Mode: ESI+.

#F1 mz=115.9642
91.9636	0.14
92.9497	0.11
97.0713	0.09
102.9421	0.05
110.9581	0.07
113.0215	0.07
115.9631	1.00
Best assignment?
Reads as inorganic or metal-containing ion. Eluted at 13.3 min.

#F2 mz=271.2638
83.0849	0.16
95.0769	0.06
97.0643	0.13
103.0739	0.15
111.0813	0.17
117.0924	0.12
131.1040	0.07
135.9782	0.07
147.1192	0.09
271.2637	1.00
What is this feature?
Likely formula C17H34O2 ([M+H]+, ion C17H35O2+). Eluted at 12.0 min.

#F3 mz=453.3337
101.0607	0.05 <C5H9O2+>
117.0622	0.07
123.0449	0.08 <C7H7O2+>
187.0020	0.07
187.0373	0.61 <C9H8NaO3+>
188.0468	0.07
236.9634	0.06
343.1830	0.04
450.2509	0.05
453.3324	1.00 <C28H46NaO3+ precursor>
Which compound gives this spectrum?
Tentative composition C28H46NaO3+. This ion alone may not settle the call. Eluted at 13.0 min.

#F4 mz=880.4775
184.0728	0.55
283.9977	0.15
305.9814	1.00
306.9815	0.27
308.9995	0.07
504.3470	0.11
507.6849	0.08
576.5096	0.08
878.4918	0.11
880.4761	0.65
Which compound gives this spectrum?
Formula: undetermined. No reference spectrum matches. Eluted at 12.1 min.

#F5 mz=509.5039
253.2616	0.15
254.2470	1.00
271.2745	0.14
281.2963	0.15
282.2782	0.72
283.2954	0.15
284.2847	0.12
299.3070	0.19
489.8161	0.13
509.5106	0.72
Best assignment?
Formula candidates: C32H65N2O2+, score 0.42. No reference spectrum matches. Eluted at 13.6 min.

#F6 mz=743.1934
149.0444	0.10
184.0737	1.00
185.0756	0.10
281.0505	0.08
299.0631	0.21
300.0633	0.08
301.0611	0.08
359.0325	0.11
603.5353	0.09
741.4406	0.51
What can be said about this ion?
Reads as siloxane background ion. A better scan would help confirm this. Eluted at 12.9 min.

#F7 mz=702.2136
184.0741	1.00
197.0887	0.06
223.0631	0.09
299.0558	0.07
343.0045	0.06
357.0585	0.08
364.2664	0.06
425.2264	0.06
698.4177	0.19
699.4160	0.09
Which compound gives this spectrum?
Reads as siloxane background ion. A better scan would help confirm this. Eluted at 12.3 min.

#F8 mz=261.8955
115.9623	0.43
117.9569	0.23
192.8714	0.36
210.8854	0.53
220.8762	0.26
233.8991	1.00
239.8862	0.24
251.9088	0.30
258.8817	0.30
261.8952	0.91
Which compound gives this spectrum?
Reads as inorganic or metal-containing ion. Eluted at 13.4 min.

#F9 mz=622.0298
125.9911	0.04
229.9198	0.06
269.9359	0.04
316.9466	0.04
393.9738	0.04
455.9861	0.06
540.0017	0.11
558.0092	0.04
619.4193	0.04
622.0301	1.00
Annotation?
Formula: undetermined. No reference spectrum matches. Eluted at 12.6 min.

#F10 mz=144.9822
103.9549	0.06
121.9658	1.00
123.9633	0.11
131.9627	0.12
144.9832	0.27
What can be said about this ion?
Reads as inorganic or metal-containing ion. Eluted at 13.5 min.

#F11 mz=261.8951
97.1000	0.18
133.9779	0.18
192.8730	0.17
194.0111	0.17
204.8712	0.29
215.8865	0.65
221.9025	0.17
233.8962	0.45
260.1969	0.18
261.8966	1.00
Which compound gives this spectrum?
Reads as inorganic or metal-containing ion. Eluted at 12.9 min.

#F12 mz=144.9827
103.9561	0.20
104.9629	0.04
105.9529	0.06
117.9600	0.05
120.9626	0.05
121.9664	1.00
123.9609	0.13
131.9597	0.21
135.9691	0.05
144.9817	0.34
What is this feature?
Reads as inorganic or metal-containing ion. Eluted at 12.2 min.

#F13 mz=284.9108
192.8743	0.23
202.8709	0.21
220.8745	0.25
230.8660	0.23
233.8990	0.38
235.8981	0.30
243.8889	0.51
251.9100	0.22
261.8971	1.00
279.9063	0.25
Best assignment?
Reads as inorganic or metal-containing ion. Eluted at 13.2 min.

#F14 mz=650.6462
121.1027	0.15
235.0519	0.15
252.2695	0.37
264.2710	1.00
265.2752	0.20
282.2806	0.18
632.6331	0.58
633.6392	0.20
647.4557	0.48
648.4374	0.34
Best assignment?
The ion is C42H84NO3+. Eluted at 13.8 min.

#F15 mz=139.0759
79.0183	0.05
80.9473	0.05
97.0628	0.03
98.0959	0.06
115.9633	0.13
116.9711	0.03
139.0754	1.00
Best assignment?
Tentative composition C8H11O2+. Eluted at 13.8 min.

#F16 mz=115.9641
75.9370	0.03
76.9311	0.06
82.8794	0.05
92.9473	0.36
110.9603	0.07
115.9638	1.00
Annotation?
Reads as inorganic or metal-containing ion. Eluted at 12.2 min.

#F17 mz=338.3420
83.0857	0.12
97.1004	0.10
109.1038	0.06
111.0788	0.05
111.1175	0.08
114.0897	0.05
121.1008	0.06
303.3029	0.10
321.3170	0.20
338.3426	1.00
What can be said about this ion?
Probably FA 22:1 amide, C22H43NO, as [M+H]+. Eluted at 11.7 min.

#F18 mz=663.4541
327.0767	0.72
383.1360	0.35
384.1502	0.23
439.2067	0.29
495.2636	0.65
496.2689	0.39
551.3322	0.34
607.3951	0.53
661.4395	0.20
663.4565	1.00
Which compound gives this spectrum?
[M+H]+ of C42H63O4P; a weak lead is Tris(2,4-di-tert-butylphenyl)phosphate, CC(C)(C)c1ccc(OP(=O)(Oc2ccc(C(C)(C)C)cc2C(C)(C)C)Oc2ccc(C(C)(C)C)cc2C(C)(C)C)c(C(C)(C)C)c1 or something close to it. Eluted at 13.1 min.

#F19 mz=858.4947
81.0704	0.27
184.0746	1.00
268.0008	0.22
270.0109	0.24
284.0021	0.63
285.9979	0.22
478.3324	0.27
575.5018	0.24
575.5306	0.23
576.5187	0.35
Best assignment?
Formula: undetermined. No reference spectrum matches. Eluted at 12.2 min.

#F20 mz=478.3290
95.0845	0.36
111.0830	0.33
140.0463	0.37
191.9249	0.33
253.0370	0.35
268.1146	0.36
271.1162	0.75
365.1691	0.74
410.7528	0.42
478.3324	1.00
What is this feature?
Tentative composition C24H49NO6P+. A better scan would help confirm this. Eluted at 12.6 min.

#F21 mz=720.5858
86.0967	0.09 <C5H12N+>
124.9983	0.16
184.0742	1.00 <C5H15NO4P+>
185.0771	0.18
192.9981	0.07
495.2730	0.18
551.3264	0.08
607.3942	0.11
663.4528	0.20
720.5903	0.26 <C40H83NO7P+ precursor>
Identity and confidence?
Tentatively the lipid PC O-32:0 (C40H82NO7P, [M+H]+). A better scan would help confirm this. Eluted at 12.7 min.

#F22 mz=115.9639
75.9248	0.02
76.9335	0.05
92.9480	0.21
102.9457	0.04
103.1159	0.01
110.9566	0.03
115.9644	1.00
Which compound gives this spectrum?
Reads as inorganic or metal-containing ion. Eluted at 11.7 min.

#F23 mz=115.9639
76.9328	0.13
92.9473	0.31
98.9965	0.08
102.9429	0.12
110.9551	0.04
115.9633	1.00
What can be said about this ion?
Reads as inorganic or metal-containing ion. Eluted at 12.8 min.

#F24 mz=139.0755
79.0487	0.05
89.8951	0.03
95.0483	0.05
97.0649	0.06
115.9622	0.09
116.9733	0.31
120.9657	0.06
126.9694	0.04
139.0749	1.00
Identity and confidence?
Likely formula C8H10O2 ([M+H]+, ion C8H11O2+). Eluted at 13.1 min.

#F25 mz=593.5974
149.0435	0.05
225.0464	0.07
266.9998	0.04
300.0655	0.07
309.1745	0.07
309.3237	0.10
310.3097	1.00 <C20H40NO+>
311.3111	0.28
327.3345	0.11
593.5980	0.46 <C38H77N2O2+ precursor>
Identity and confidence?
[M+H]+ of C38H76N2O2; a weak lead is CCCCCCCCCCCCCCCCCC(=O)NCCNC(=O)CCCCCCCCCCCCCCCCC or something close to it. A better scan would help confirm this. Eluted at 13.7 min.
Chance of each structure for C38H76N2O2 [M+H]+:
  CCCCCCCCCCCCCCCCCC(=O)NCCNC(=O)CCCCCCCCCCCCCCCCC, p=62%
  CC(C)CCCCCCCCCCCCCCC(=O)NCCNC(=O)CCCCCCCCCCCCCCC(C)C, p=6%
  something else, p=32%

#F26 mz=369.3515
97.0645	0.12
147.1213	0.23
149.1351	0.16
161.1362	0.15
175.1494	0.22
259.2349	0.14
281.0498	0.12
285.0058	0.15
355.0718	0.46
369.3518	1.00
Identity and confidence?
Formula: undetermined. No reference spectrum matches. Eluted at 13.3 min.

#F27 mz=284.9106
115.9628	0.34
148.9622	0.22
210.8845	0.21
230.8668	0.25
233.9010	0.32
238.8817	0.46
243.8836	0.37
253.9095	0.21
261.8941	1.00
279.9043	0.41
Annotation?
Reads as inorganic or metal-containing ion. Eluted at 13.7 min.

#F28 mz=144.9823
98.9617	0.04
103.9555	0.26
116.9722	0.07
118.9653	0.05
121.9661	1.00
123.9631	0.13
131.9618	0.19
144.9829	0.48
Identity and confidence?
Reads as inorganic or metal-containing ion. Eluted at 12.8 min.

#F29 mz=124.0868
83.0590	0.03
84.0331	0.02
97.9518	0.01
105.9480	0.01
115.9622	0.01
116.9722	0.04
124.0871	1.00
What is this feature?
The ion is C6H10N3+. A better scan would help confirm this. Eluted at 12.3 min.

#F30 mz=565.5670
97.0633	0.04
281.2941	0.10 <C18H37N2+>
282.2792	1.00 <C18H36NO+>
283.2850	0.14
299.3080	0.12
309.3252	0.12 <C20H41N2+>
310.3118	0.78 <C20H40NO+>
311.3127	0.29
327.3356	0.13 <C20H43N2O+>
565.5705	0.84 <C36H73N2O2+ precursor>
Annotation?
Likely N-[2-(hexadecanoylamino)ethyl]octadecanamide, CCCCCCCCCCCCCCCCCC(=O)NCCNC(=O)CCCCCCCCCCCCCCC or a close isomer (C36H72N2O2, [M+H]+). Eluted at 13.5 min.
Chance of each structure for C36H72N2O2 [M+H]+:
  N-[2-(hexadecanoylamino)ethyl]octadecanamide, CCCCCCCCCCCCCCCCCC(=O)NCCNC(=O)CCCCCCCCCCCCCCC, p=72%
  something else, p=28%

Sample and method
Organism: Homo sapiens
Acquired on: maXis 4G
Preparation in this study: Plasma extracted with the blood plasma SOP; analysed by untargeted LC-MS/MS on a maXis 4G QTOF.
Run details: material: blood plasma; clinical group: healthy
Study: Nobel twin study blood plasma
